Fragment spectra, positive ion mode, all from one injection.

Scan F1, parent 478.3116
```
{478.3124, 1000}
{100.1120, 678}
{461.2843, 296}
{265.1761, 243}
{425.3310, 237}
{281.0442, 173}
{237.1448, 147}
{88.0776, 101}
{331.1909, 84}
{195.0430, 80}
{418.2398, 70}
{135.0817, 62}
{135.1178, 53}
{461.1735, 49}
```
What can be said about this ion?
Formula candidates: C22H44N3O8+ 0.51. Under C22H44N3O8+: peaks explained: 461.2843 C22H41N2O8+, 331.1909 C20H27O4+, 265.1761 C11H25N2O5+, 237.1448 C9H21N2O5+, 135.1178 C10H15+, 135.0817 C9H11O+, 100.1120 C6H14N+. tR 65 s.

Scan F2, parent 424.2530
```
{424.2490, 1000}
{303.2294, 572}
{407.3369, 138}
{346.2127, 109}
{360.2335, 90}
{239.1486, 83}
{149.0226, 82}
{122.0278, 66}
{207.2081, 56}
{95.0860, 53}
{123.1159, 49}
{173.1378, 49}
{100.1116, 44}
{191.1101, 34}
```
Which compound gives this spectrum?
Small ions: 100.1116 C6H14N+, 95.0860 C7H11+. tR 66 s.

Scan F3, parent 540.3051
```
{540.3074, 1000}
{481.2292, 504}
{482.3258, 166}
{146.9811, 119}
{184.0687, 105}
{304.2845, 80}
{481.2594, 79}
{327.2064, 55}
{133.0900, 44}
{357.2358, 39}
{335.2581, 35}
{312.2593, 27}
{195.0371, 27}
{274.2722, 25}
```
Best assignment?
Best ion formula, uncertain: C26H48NNaO7P+. tR 70 s.

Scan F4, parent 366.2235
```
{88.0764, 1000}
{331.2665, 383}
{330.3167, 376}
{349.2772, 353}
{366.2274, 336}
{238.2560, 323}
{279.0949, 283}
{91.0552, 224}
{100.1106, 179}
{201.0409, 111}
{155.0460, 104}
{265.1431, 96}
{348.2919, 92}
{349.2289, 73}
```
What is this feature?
Small ions: 91.0552 C7H7+, 88.0764 C4H10NO+. tR 74 s.

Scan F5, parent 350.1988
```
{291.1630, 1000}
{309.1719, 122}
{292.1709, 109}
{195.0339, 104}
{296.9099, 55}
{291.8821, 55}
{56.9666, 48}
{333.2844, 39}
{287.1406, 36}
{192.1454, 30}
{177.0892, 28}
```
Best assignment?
Formula candidates: C16H32NO5S+ 0.17. tR 84 s.

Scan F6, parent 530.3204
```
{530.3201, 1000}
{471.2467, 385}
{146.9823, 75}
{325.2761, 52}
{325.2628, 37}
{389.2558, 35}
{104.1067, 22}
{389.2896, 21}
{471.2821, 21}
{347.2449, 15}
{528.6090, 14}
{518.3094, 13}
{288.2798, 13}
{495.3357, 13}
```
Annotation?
Tentatively the lipid LPC 17:1 (C25H50NO7P, [M+Na]+). tR 90 s.
Peak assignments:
- 104.1067: C5H14NO+
- 146.9823: C2H5NaO4P+
- 325.2761: C20H37O3+
- 471.2467: C22H41NaO7P+ (C3H9N lost)
- 530.3201: C25H50NNaO7P+ (precursor)

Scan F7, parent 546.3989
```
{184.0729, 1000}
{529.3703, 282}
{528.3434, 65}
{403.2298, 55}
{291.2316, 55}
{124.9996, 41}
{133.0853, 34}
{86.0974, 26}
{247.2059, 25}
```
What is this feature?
Unknown. tR 91 s.

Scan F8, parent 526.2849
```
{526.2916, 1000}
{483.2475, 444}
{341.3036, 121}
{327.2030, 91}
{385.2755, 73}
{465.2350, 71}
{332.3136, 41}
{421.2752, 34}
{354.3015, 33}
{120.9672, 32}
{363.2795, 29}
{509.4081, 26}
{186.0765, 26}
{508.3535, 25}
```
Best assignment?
Probably LPE 20:3, C25H46NO7P, as [M+Na]+. tR 111 s.
Peak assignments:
- 186.0765: C8H12NO4+
- 341.3036: C21H41O3+
- 354.3015: C21H40NO3+
- 483.2475: C23H41NaO7P+ (C2H5N lost)
- 526.2916: C25H46NNaO7P+ (precursor)

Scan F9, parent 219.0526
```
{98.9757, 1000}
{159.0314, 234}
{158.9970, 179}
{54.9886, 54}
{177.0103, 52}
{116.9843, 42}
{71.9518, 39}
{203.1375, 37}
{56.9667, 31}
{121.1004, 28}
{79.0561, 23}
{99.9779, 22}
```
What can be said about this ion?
Reads as metal adduct ion. tR 127 s.

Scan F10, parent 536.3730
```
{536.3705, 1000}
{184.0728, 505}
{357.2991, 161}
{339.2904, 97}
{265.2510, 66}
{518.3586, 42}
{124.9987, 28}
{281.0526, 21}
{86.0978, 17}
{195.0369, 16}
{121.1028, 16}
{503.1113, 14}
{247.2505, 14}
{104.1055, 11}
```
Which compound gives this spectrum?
Likely formula C27H54NO7P ([M+H]+, ion C27H55NO7P+). Likely class: Glycerophospholipids. tR 129 s.
Peak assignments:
- 184.0728: C5H15NO4P+
- 339.2904: C21H39O3+
- 357.2991: C21H41O4+
- 518.3586: C27H53NO6P+ (H2O lost)
- 536.3705: C27H55NO7P+ (precursor)

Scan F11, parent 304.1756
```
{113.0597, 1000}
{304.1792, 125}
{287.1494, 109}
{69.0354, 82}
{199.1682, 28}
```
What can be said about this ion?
Tentatively C=C(C)C(=O)OCCOCCOCCOC(=O)C(=C)C or a related isomer (C14H22O6, [M+NH4]+). Likely class: Carboxylic acids and derivatives. tR 130 s.
Structure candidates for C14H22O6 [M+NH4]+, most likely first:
- C=C(C)C(=O)OCCOCCOCCOC(=O)C(=C)C 0.47
- none of these 0.53
Peak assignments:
- 113.0597: C6H9O2+
- 287.1494: C14H23O6+ (NH3 lost)
- 304.1792: C14H26NO6+ (precursor)

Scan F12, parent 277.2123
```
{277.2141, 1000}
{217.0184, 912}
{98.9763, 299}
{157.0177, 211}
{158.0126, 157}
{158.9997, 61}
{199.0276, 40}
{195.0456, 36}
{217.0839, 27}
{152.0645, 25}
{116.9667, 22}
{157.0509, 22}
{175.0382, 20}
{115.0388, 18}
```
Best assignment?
Best ion formula, uncertain: C16H30NaO2+. Another ion of the same compound would help confirm this. Some main peaks are unassigned, so the spectrum may be mixed. tR 132 s.

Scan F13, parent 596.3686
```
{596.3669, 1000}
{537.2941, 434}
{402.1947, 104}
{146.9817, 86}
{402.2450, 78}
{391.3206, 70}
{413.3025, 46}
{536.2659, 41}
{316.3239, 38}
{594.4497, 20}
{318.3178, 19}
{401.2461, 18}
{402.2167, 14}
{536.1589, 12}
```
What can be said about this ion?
Probably LPC 22:3, C30H56NO7P, as [M+Na]+. tR 141 s.
Peak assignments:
- 146.9817: C2H5NaO4P+
- 316.3239: C19H42NO2+
- 318.3178: C22H40N+
- 537.2941: C27H47NaO7P+ (C3H9N lost)
- 596.3669: C30H56NNaO7P+ (precursor)

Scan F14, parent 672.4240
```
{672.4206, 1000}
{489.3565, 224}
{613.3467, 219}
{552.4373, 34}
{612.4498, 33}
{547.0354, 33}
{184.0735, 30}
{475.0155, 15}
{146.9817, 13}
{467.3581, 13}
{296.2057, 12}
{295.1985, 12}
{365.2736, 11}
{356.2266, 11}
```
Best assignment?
Best ion formula, uncertain: C33H64NNaO9P+. tR 141 s.
Peak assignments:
- 146.9817: C2H5NaO4P+
- 296.2057: C13H30NO6+
- 613.3467: C30H55NaO9P+ (C3H9N lost)
- 672.4206: C33H64NNaO9P+ (precursor)

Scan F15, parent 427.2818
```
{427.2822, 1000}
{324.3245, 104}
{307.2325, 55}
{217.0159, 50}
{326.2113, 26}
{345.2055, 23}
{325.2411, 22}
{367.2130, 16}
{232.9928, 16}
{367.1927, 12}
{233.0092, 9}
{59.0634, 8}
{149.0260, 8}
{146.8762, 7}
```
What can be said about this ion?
Composition C25H40NaO4+; not identified further. Another ion of the same compound would help confirm this. tR 146 s.

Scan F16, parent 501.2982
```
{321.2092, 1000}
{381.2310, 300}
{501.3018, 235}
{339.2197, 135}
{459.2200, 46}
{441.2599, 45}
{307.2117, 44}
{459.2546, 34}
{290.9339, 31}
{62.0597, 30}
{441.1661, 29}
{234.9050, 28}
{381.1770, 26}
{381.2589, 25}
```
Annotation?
Formula candidates: C25H45N2O6S+ 0.16. tR 156 s.

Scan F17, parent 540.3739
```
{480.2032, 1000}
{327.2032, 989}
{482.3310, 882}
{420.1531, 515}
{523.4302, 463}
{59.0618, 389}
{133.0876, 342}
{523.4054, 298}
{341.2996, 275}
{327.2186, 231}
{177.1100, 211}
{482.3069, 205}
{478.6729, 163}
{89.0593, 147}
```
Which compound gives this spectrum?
Small ions: 89.0593 C4H9O2+. tR 156 s.

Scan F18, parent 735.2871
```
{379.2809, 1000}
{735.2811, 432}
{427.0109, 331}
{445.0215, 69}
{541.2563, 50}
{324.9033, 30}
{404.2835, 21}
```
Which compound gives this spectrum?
Formula candidates: C40H44N2NaO10+ 0.15. tR 170 s.

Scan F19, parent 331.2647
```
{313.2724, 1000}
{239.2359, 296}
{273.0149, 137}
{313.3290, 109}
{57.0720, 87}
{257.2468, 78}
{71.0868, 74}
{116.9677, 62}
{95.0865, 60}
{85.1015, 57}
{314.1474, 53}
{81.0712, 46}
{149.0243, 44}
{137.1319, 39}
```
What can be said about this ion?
Small ions: 95.0865 C7H11+, 85.1015 C6H13+, 71.0868 C5H11+. tR 171 s.

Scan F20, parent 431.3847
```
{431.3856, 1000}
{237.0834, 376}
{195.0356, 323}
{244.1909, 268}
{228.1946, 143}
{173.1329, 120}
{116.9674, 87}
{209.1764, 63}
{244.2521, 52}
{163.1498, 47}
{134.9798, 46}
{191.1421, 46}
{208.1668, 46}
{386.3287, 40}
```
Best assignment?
Mass differences fit C2H7N to 386.3287. Small ions: 173.1329 C13H17+. tR 187 s.

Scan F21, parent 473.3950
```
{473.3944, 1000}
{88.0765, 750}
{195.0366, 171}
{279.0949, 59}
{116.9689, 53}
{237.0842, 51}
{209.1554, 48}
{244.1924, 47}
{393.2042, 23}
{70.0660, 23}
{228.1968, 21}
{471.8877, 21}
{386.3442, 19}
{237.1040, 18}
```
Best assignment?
Formula candidates: C26H53N2O5+ 0.28. Small ions: 88.0765 C4H10NO+. tR 187 s.

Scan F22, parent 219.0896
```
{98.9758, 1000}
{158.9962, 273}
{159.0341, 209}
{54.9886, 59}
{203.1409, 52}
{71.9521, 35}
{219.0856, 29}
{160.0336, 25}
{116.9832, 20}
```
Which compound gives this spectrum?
Reads as metal adduct ion. tR 188 s.

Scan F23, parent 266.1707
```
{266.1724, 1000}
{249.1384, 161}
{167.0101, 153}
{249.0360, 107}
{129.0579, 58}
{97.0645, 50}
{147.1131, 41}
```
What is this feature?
Best ion formula, uncertain: C13H25NNaO3+. Another ion of the same compound would help confirm this. tR 189 s.

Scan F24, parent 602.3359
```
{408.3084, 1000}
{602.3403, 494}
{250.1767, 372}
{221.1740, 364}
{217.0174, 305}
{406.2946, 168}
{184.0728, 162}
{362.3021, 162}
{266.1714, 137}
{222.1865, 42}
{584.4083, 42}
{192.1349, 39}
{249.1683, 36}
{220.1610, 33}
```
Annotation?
Formula candidates: C30H52NO9S+ 0.13. tR 190 s.

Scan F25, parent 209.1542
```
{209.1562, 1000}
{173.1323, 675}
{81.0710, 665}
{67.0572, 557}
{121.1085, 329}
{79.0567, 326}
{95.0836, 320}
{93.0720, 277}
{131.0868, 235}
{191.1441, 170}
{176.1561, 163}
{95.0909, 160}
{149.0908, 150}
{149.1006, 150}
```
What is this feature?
Mass differences fit H2O to 191.1441. Small ions: 81.0710 C6H9+. tR 204 s.

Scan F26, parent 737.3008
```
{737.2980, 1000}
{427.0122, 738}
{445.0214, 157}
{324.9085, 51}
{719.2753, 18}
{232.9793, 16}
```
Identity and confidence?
Formula candidates: C29H54O19P+ 0.13. tR 207 s.

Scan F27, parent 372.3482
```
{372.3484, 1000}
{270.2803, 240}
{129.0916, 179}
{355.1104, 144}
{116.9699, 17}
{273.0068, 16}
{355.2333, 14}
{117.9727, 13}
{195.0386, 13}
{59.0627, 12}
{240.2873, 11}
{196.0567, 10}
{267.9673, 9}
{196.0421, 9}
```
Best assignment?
Best ion formula, uncertain: C22H46NO3+. This spectrum alone may not be enough to confirm it. tR 239 s.
Peak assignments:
- 129.0916: C7H13O2+
- 270.2803: C17H36NO+
- 372.3484: C22H46NO3+ (precursor)

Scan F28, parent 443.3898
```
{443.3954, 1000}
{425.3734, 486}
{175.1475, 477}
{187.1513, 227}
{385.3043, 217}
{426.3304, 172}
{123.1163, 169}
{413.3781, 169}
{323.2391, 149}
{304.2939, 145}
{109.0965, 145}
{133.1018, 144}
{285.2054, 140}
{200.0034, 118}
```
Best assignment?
Small ions: 133.1018 C10H13+. tR 248 s.

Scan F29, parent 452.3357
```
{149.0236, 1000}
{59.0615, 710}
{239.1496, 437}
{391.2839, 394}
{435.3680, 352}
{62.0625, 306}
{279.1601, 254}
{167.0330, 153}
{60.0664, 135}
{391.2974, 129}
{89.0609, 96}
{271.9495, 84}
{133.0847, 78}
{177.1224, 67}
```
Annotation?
Best ion formula, uncertain: C26H46NO5+. tR 251 s.

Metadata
Organism or sample type: Homo sapiens
Strain: Huh-7
Method: positive mode QTOF
Material: cultured liver cells
Title: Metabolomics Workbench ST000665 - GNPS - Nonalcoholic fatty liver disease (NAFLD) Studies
